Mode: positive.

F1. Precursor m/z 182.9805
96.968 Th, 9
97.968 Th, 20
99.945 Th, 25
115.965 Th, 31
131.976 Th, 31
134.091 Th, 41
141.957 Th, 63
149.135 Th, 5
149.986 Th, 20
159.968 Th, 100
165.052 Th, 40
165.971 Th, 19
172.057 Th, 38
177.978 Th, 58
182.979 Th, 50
Reads as inorganic or metal-containing ion. This scan alone may not settle the call. Confidence 0.76. RT 71 s.

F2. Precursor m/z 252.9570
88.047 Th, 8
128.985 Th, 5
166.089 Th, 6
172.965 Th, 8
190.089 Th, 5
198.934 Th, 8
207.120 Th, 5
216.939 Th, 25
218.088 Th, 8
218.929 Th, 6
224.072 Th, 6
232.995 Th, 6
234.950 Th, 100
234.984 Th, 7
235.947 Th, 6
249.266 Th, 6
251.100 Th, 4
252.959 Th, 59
Reads as inorganic or metal-containing ion. Confidence 0.80. RT 69 s.

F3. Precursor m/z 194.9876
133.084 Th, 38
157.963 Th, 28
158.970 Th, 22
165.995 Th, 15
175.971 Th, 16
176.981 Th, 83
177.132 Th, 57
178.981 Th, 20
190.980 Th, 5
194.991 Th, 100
Reads as inorganic or metal-containing ion. This scan alone may not settle the call. Confidence 0.78. RT 94 s.

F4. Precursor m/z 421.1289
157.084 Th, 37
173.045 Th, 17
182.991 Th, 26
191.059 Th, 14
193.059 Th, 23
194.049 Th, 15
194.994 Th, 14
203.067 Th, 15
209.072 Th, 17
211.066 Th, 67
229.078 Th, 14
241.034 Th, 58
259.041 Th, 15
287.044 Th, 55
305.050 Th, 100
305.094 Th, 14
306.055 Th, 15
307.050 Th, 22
Possibly a dimer of the ion at 211.066. Formula candidates: C16H25N2O9S+ 0.15. RT 56 s.

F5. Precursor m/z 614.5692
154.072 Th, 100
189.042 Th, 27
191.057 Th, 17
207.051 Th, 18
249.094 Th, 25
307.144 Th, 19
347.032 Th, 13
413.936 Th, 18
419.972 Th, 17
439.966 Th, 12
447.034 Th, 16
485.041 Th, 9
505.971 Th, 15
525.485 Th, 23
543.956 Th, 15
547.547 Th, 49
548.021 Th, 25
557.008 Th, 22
Formula candidates: C37H76NO5+ 0.20. RT 58 s.

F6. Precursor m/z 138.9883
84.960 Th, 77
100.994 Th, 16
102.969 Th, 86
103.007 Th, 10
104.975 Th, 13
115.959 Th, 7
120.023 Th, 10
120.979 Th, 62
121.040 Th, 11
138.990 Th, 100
Reads as inorganic or metal-containing ion. This scan alone may not settle the call. Confidence 0.75. RT 75 s.

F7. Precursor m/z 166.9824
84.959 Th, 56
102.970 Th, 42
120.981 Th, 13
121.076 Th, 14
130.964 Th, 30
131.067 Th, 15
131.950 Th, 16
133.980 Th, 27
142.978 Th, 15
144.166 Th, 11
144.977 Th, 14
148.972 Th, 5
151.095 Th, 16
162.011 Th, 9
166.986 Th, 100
Reads as inorganic or metal-containing ion. This scan alone may not settle the call. Confidence 0.59. RT 70 s.

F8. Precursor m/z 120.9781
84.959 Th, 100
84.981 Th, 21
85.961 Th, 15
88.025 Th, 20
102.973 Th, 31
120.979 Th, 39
Reads as inorganic or metal-containing ion. This scan alone may not settle the call. Confidence 0.73. RT 102 s.

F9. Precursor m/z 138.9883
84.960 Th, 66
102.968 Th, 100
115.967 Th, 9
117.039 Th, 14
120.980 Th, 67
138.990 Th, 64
Reads as inorganic or metal-containing ion. This scan alone may not settle the call. Confidence 0.77. RT 95 s.

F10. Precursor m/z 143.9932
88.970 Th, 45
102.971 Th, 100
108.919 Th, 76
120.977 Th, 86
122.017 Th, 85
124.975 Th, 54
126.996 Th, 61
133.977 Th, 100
Reads as inorganic or metal-containing ion. This scan alone may not settle the call. Confidence 0.74. RT 109 s.

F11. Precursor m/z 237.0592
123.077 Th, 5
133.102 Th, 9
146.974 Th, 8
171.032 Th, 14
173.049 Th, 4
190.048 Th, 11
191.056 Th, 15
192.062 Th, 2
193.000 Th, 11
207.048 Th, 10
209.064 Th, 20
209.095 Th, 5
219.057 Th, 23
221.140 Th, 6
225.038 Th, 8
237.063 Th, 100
Neutral losses: CO to 209.064, CH2O to 207.048. RT 81 s.

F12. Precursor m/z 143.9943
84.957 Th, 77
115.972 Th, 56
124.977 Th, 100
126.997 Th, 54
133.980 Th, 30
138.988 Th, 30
Reads as inorganic or metal-containing ion. This scan alone may not settle the call. Confidence 0.73. RT 72 s.

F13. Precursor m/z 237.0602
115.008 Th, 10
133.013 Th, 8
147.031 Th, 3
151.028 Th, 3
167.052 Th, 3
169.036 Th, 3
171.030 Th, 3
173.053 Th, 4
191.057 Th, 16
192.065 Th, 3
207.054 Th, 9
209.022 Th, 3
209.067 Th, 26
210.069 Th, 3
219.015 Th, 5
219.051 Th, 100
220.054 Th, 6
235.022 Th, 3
Neutral losses: H2O to 219.051. Formula candidates: C8H13O8+ 0.79; C9H9N4O4+ 0.13. Top candidate: [M+H]+ of C8H12O8. If C8H13O8+: peaks explained: 219.051 C8H11O7+, 209.067 C7H13O7+, 191.057 C7H11O6+, 133.013 C4H5O5+. RT 52 s.

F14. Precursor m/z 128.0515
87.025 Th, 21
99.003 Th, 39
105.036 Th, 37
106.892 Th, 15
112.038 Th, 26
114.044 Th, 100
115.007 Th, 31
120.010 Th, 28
Ion formula probably C6H10NS+. This scan alone may not settle the call. Some main peaks are unassigned, so the spectrum may be mixed. RT 55 s.

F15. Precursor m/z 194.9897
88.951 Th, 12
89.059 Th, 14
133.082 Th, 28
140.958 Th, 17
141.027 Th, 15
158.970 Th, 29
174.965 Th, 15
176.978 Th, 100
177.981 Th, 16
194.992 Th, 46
Ion formula C6H4NaO6+; adduct and structure open. This scan alone may not settle the call. Confidence 0.97. RT 92 s.
Possible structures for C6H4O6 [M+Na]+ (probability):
- Tetrahydroxyquinone, O=C1C(O)=C(O)C(=O)C(O)=C1O, p=0.13
- 3,5-dihydroxy-4-oxo-4H-pyran-2-carboxylic acid, O=C(O)c1occ(O)c(=O)c1O, p=0.08
- not listed, p=0.79

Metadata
Sample origin: Homo sapiens
Mass spectrometer: maXis
Study design: Skin swabs from healthy women were analysed by LC-MS/MS to study chemical changes on facial skin relevant to a beauty product. Samples come from several skin sites (A and B series, sites 01-03) across panelists and plates, with blanks and a reference personal care product.
Preparation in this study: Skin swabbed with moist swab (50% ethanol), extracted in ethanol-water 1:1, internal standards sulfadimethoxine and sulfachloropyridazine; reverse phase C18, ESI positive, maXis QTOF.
Extract: ethanol-water 1:1
Material: facial skin swab
Method: C18 reverse phase, ESI positive, maXis
Clinical group: healthy
Study: Shiseido skin samples
